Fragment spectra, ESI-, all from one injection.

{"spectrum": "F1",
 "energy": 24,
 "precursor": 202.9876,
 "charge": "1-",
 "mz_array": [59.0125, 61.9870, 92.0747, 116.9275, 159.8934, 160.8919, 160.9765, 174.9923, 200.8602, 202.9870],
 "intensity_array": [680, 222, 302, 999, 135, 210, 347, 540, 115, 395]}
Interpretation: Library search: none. No confident formula. Precursor loses CO to 174.9923, C2H2O to 160.9765. Observed at 8.9 min.

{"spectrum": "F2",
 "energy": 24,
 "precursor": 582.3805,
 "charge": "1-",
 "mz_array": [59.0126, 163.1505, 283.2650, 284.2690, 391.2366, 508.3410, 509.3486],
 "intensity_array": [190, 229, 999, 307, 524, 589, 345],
 "ion": ["", "C12H19-", "C18H35O2-", "", "", "C25H51NO7P-", ""]}
Interpretation: Tentatively the lipid LPC 18:0 (C26H54NO7P, [M+CH3COO]-). Estimated probability 0.65. Observed at 8.9 min.

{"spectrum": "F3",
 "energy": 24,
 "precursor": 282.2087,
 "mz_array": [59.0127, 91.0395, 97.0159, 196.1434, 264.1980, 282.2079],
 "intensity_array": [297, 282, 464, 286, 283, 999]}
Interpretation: Best ion formula, uncertain: C16H28NO3-. Observed at 8.9 min.

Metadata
Organism or sample type: Homo sapiens
Mass spectrometer: Thermo Q Exactive Orbitrap
Strain: THP1
Genotype: IFITM3 overexpression
Material: cultured cells
Run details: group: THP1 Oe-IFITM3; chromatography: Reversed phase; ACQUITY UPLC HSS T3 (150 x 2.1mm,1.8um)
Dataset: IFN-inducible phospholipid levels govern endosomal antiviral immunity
